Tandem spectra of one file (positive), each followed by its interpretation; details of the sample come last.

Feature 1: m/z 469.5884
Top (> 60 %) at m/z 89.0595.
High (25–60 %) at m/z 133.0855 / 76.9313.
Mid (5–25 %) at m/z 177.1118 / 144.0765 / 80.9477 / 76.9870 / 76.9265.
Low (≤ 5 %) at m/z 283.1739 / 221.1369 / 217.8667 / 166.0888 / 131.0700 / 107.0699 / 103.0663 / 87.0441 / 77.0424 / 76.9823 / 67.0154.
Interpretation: Fragments with one fitting formula: 144.0765 C5H10N3O2+, 133.0855 C6H13O3+, 89.0595 C4H9O2+. No confident formula. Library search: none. Retention 77 s.

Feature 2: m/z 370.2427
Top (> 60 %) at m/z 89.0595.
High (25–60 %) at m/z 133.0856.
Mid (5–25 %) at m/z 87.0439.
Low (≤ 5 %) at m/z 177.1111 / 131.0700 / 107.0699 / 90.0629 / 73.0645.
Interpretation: Likely formula C16H32O8 ([M+NH4]+, ion C16H36NO8+). Estimated probability 0.89. Retention 80 s.
Ranked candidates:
1,4,7,10,13,16,19,22-octaoxacyclotetracosane, C1COCCOCCOCCOCCOCCOCCOCCO1 as [M+NH4]+, p=35%
NCCOCCOCCOCCOCCOCCOCCOCCO as [M+H]+, p=4%
not listed, p=61%
Peaks:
87.0439: C4H7O2+
89.0595: C4H9O2+
133.0856: C6H13O3+

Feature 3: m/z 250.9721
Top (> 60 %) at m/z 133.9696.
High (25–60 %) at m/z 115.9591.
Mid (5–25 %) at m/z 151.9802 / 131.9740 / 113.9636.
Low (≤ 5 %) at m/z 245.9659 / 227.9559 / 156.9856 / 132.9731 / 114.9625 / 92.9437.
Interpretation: Reads as inorganic or metal-containing ion. Estimated probability 0.80. Retention 82 s.

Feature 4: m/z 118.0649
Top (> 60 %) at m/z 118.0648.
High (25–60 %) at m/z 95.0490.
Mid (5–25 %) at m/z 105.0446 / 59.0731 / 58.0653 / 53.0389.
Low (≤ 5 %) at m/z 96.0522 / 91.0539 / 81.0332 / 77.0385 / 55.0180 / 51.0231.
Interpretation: Ion formula probably C8H8N+. Retention 82 s.

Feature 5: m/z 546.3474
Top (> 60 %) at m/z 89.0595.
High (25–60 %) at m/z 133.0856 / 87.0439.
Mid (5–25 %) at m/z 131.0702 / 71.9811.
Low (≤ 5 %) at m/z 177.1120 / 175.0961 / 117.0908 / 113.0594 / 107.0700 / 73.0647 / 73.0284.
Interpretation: Likely formula C24H48O12 ([M+NH4]+, ion C24H52NO12+). Estimated probability 0.87. Retention 84 s.
Ranked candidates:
C=COCCOCCOCCOCCOCCOCCOCCOCCOCCOCCOCCO as [M+NH4]+, p=32%
C1COCCOCCOCCOCCOCCOCCOCCOCCOCCOCCOCCO1 as [M+NH4]+, p=7%
NCCOCCOCCOCCOCCOCCOCCOCCOCCOCCOCCOCCO as [M+H]+, p=5%
C=CCOCC(O)COCCOCCOCCOCCOCCOCCOCCOCCOCCO as [M+NH4]+ (in silico), p=3%
not listed, p=53%
Peaks:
87.0439: C4H7O2+
89.0595: C4H9O2+
131.0702: C6H11O3+
133.0856: C6H13O3+

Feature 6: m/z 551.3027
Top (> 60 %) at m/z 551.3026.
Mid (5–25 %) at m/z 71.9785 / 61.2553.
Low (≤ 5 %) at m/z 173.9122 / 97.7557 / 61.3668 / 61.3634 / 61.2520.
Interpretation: The ion is C24H48NaO12+. This ion alone may not settle the call. Retention 88 s.

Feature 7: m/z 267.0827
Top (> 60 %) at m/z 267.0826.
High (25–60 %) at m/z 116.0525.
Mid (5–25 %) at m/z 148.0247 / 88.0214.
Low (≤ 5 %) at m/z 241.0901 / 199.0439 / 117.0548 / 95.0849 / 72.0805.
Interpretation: Ranked ion formulas (unconfirmed): C9H19N2O3S2+ (85% of fragment height). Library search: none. Retention 89 s.

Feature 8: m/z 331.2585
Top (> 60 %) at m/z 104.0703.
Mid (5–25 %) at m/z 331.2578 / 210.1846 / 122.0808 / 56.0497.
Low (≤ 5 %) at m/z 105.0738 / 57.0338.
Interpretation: Ranked ion formulas (unconfirmed): C17H35N2O4+ (94% of fragment height). Top candidate: [M+H]+ of C17H34N2O4. If C17H35N2O4+: fragments: 210.1846 C13H24NO+, 122.0808 C4H12NO3+, 104.0703 C4H10NO2+, 56.0497 C3H6N+. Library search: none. Retention 90 s.

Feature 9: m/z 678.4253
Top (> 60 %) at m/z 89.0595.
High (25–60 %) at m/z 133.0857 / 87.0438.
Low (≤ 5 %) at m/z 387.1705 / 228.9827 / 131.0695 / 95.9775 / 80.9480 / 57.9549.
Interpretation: Likely formula C30H60O15 ([M+NH4]+, ion C30H64NO15+). Estimated probability 0.76. Retention 90 s.
Ranked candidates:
C=COCCOCCOCCOCCOCCOCCOCCOCCOCCOCCOCCOCCOCCOCCO as [M+NH4]+, p=17%
CCOCCOCCOCCOCCOCCOCCOCCOCCOCCOCCOCCOCCOCCOC(C)=O as [M+NH4]+ (in silico), p=11%
NCCOCCOCCOCCOCCOCCOCCOCCOCCOCCOCCOCCOCCOCCOCCO as [M+H]+, p=8%
CC(C)(C)OC(=O)COCCOCCOCCOCCOCCOCCOCCOCCOCCOCCOCCOCCO as [M+NH4]+, p=3%
not listed, p=61%
Peaks:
87.0438: C4H7O2+
89.0595: C4H9O2+
131.0695: C6H11O3+
133.0857: C6H13O3+

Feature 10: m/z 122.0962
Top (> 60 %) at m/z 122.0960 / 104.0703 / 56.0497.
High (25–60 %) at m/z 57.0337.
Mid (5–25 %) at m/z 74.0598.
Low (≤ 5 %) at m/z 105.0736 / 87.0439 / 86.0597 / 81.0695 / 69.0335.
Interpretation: The ion is C8H12N+. Retention 91 s.

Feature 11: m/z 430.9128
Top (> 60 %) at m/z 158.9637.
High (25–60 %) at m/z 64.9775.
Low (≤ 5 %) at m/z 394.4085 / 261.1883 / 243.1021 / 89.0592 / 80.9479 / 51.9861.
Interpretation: Reads as inorganic or metal-containing ion. Estimated probability 0.65. Retention 91 s.

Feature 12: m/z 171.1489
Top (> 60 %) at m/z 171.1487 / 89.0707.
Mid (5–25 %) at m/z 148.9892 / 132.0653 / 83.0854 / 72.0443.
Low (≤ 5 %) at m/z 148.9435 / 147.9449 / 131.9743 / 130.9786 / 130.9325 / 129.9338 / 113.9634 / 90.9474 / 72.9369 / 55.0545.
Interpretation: Ion formula probably C9H19N2O+. The call may need more than this one scan. Estimated probability 0.77. Retention 96 s.
Ranked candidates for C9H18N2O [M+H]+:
3-Cyclohexyl-1,1-dimethylurea, CN(C)C(=O)NC1CCCCC1, p=17%
not listed, p=83%
Peaks:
72.0443: C3H6NO+
83.0854: C6H11+
89.0707: C3H9N2O+
171.1487: precursor

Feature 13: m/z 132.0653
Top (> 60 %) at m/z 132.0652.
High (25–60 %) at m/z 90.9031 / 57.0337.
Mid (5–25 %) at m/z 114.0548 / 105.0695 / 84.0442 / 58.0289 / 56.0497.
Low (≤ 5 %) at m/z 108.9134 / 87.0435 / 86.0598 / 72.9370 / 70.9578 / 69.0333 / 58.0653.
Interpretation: Likely formula C5H9NO3 ([M+H]+, ion C5H10NO3+). Estimated probability 0.71. Retention 98 s.
Ranked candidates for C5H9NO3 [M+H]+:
[2-(hydroxymethyl)-4,5-dihydro-1,3-oxazol-4-yl]methanol, OCC1=NC(CO)CO1, p=16%
2-(hydroxymethyl)-3,4-dihydro-2H-pyrrole-3,4-diol, OCC1N=CC(O)C1O, p=6%
[4-(hydroxymethyl)-5H-1,3-oxazol-4-yl]methanol, OCC1(CO)COC=N1, p=6%
5-(hydroxymethyl)-4,6-dihydro-1,3-oxazin-5-ol, OCC1(O)CN=COC1, p=4%
O=CN1CC(O)(CO)C1 (in silico), p=3%
not listed, p=65%
Peaks:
56.0497: C3H6N+
57.0337: C3H5O+
58.0289: C2H4NO+
58.0653: C3H8N+
69.0333: C4H5O+
84.0442: C4H6NO+
86.0598: C4H8NO+
114.0548: C5H8NO2+
132.0652: precursor

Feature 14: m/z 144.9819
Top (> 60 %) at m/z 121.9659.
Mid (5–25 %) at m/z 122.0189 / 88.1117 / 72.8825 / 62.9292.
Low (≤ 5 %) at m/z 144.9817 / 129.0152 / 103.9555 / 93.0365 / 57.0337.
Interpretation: Reads as inorganic or metal-containing ion. Estimated probability 0.80. Retention 98 s.

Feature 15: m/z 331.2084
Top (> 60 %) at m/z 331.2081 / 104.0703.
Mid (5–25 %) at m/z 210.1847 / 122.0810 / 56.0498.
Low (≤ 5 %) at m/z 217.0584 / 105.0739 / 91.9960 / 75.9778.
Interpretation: Fragments with one fitting formula: 122.0810 C4H12NO3+, 104.0703 C4H10NO2+, 56.0498 C3H6N+. No confident formula. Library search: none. Retention 101 s.

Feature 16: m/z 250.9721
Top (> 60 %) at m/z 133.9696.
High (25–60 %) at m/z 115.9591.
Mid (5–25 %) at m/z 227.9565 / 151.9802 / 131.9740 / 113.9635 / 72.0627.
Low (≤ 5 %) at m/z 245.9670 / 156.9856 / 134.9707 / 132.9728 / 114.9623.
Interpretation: Reads as inorganic or metal-containing ion. Estimated probability 0.80. Retention 103 s.

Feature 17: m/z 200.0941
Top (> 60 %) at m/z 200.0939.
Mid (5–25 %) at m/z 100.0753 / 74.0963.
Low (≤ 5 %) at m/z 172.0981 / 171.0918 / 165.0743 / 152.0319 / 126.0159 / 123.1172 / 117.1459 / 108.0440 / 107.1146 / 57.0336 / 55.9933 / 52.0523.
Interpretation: Neutral losses: CO to 172.0981. Fragments with one fitting formula: 74.0963 C4H12N+. No confident formula. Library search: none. Retention 106 s.

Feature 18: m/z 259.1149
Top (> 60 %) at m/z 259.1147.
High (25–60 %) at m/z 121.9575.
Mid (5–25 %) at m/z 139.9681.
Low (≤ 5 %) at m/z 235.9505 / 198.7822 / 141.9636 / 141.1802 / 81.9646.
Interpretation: Reads as inorganic or metal-containing ion. Estimated probability 0.80. Retention 106 s.

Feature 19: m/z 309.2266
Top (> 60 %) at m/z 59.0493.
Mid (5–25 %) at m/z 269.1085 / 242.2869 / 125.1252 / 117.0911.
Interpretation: [M+H]+ of C15H32O6, probably PPG (5), CC(O)COC(C)COC(C)COC(C)COC(C)CO. Estimated probability 0.83. Retention 107 s.
Ranked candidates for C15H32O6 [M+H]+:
PPG (5), CC(O)COC(C)COC(C)COC(C)COC(C)CO, p=83%
not listed, p=17%
Peaks:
59.0493: C3H7O+
117.0911: C6H13O2+

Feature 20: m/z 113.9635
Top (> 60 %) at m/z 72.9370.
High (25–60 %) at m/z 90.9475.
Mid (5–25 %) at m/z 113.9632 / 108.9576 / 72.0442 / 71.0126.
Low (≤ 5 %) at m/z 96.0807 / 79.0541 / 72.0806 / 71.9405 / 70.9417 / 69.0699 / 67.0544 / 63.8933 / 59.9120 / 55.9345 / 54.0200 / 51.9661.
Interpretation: Reads as inorganic or metal-containing ion. Estimated probability 0.80. Retention 112 s.

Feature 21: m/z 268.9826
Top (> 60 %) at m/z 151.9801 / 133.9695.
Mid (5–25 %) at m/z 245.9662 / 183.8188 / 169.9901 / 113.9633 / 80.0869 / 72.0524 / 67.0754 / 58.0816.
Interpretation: Reads as inorganic or metal-containing ion. Estimated probability 0.80. Retention 116 s.

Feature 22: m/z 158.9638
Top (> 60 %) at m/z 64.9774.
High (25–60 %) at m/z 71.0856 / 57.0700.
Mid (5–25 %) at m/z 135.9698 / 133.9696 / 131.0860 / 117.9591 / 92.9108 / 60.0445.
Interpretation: No confident formula. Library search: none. Retention 128 s.

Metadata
Organism: Staphylococcus aureus
Acquired on: Q Exactive Plus
Sample: extract: trypsin digest in MeOH/H2O 1:1; strain: SA113; material: purified lipoprotein Lpl1 tryptic digest
Data set: Staphylococcus aureus lipopeptides
Tags: Staphylococcus aureus, lipopeptides, septic arthritis
MassIVE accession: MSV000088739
